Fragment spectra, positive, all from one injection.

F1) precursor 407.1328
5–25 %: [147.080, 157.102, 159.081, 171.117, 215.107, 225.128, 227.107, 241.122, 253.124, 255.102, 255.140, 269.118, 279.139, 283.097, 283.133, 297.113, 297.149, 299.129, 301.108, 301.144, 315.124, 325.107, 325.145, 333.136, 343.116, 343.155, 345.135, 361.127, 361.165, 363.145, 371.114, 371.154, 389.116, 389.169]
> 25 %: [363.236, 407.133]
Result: Mass differences fit CH2O2 to 361.127, CH2O2 + H2O to 343.116. Tentative composition C20H23O9+. A better scan would help confirm this. It comes off at 4.3 min.

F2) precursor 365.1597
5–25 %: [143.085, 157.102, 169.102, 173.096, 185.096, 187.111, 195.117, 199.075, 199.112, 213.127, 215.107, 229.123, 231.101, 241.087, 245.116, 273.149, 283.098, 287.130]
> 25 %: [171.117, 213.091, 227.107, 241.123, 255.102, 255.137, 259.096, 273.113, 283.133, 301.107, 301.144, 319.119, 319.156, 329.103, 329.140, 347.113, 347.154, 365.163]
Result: Mass differences fit 2 H2O to 329.140, C2H6O to 319.119, CH2O2 + H2O to 301.144, C6H12O6 to 185.096. C19H25O7+; most likely C19H24O7 as [M+H]+. No structure assigned. It comes off at 4.4 min.

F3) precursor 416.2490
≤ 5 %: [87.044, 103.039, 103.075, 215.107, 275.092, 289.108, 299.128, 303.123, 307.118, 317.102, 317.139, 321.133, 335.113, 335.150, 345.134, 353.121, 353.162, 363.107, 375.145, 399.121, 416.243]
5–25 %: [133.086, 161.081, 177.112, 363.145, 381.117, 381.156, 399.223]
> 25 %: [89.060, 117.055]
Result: Tentatively COC(=O)COCCOCCOCCOCCOCCOCCOCCO or a related isomer (C17H34O10, [M+NH4]+). It comes off at 4.4 min.
Structure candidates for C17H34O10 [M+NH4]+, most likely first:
  COC(=O)COCCOCCOCCOCCOCCOCCOCCO, p=0.38
  other, p=0.62

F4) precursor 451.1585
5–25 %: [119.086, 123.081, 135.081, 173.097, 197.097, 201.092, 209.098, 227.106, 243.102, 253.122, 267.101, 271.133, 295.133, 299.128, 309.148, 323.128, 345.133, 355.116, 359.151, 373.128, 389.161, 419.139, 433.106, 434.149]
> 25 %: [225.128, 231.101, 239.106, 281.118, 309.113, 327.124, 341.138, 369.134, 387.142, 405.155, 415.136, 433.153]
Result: Mass differences fit CH2O2 + H2O to 387.142. Low-mass fragments fit 135.081 C9H11O+, 123.081 C8H11O+, 119.086 C9H11+. No formula scored well. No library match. It comes off at 4.4 min.

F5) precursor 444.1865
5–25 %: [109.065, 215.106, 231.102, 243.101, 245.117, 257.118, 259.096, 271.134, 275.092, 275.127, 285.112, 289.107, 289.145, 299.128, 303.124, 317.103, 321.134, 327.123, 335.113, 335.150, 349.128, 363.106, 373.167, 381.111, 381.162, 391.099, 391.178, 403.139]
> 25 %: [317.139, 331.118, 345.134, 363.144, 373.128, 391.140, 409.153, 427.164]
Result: C20H30NO10+; most likely C20H26O10 as [M+NH4]+. No structure assigned. It comes off at 4.4 min.

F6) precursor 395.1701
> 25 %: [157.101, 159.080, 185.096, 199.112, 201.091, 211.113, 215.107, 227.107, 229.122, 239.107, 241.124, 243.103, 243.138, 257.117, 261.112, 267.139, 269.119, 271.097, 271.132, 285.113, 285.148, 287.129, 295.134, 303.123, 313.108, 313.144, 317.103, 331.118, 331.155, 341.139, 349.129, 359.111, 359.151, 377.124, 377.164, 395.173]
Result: Mass differences fit C2H6O to 349.129, 3 H2O to 341.139, CH2O2 + H2O to 331.155, C6H12O6 to 215.107. C20H27O8+; most likely C20H26O8 as [M+H]+. No structure assigned. It comes off at 4.5 min.

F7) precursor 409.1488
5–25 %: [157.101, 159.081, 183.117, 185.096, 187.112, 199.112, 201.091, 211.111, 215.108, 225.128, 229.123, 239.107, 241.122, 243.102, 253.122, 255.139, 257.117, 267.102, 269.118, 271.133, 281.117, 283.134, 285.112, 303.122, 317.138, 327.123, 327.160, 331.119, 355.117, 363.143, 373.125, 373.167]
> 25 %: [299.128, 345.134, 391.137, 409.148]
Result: Mass differences fit H2O to 391.137, CH2O2 to 363.143, 3 H2O to 355.117, CH2O2 + H2O to 345.134. Composition C20H25O9+; not identified further. It comes off at 4.5 min.

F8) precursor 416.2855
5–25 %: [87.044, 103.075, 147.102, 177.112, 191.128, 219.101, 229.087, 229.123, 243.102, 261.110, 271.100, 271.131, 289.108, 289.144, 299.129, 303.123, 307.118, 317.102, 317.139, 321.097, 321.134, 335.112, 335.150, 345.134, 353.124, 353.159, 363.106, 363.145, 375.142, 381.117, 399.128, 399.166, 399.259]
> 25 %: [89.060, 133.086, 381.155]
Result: Tentative composition C18H42NO9+. It comes off at 4.5 min.

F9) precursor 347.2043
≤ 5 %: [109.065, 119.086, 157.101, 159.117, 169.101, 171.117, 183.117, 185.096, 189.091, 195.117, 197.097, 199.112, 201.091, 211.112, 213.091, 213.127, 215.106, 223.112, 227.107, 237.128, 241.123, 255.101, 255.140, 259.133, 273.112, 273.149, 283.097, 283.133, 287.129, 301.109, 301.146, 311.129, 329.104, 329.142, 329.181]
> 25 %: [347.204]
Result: Probably not a sample metabolite as such: calcium adduct ion, CaC15H35N2O2S+. It comes off at 4.5 min.

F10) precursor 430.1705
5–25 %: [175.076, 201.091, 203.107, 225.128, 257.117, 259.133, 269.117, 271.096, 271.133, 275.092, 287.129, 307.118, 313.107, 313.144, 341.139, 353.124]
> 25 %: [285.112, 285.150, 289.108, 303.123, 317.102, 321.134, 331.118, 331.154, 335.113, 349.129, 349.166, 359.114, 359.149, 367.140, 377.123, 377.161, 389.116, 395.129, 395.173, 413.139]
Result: C19H28NO10+; most likely C19H24O10 as [M+NH4]+. No structure assigned. It comes off at 4.6 min.

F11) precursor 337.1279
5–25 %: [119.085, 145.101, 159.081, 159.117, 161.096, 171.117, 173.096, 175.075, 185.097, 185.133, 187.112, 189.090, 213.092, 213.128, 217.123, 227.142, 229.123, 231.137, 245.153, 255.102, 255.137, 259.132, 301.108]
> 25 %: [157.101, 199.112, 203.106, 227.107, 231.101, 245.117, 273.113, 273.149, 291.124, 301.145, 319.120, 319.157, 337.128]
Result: Mass differences fit CH2O2 + H2O to 273.113, C6H10O5 to 175.075, C6H8O6 to 161.096. Composition C17H21O7+; not identified further. It comes off at 4.6 min.

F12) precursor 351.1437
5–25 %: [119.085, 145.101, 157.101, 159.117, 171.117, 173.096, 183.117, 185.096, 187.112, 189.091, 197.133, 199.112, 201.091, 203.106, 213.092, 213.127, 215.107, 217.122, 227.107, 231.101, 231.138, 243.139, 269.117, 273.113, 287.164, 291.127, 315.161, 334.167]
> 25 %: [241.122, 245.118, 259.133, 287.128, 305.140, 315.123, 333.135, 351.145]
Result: Mass differences fit 2 H2O to 315.123, CH2O2 + H2O to 287.128, C6H10O5 to 189.091. C18H23O7+; most likely C18H22O7 as [M+H]+. No structure assigned. It comes off at 4.6 min.

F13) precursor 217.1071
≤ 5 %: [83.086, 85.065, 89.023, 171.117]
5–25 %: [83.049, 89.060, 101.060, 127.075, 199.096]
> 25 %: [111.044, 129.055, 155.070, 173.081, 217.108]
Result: [M+H]+ of C10H16O5; best candidate, uncertain: Lactone G (AA-DEG), O=C1CCCCC(=O)OCCOCCO1. It comes off at 4.7 min.
Structure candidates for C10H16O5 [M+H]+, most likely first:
  Lactone G (AA-DEG), O=C1CCCCC(=O)OCCOCCO1, p=0.63
  other, p=0.37

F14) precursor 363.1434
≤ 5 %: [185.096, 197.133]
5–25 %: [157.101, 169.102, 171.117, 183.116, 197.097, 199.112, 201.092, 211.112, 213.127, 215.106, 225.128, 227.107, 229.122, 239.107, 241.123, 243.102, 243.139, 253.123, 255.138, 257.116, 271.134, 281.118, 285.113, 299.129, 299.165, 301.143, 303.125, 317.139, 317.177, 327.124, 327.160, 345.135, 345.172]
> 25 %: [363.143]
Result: Mass differences fit CH2O2 + H2O to 299.129, C6H10O5 to 201.092. C19H23O7+; most likely C19H22O7 as [M+H]+. No structure assigned. It comes off at 4.7 min.

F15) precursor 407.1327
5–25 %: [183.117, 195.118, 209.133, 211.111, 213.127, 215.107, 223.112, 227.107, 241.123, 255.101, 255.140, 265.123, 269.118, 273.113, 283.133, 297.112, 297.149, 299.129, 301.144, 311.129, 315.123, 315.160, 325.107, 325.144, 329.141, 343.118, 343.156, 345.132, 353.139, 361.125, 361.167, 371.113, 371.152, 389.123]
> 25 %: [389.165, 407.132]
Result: Probably not a sample metabolite as such: calcium adduct ion, CaC18H27N2O4S+. It comes off at 4.8 min.

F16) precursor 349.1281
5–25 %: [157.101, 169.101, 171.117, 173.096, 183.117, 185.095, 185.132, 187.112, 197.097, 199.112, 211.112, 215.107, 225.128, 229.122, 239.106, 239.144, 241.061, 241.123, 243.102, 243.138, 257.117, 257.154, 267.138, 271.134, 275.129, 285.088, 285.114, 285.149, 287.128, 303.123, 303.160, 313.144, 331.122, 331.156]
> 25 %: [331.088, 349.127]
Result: Mass differences fit CH2O2 to 303.123, C2H2O3 to 275.129, C6H8O6 to 173.096. Tentative composition C18H21O7+. It comes off at 4.8 min.

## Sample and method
Source given for the study: environmental samples
Acquired on: Q Exactive
This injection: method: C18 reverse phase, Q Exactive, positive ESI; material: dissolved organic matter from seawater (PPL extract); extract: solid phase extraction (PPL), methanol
Project: Lab ETNP 2017 and 2018
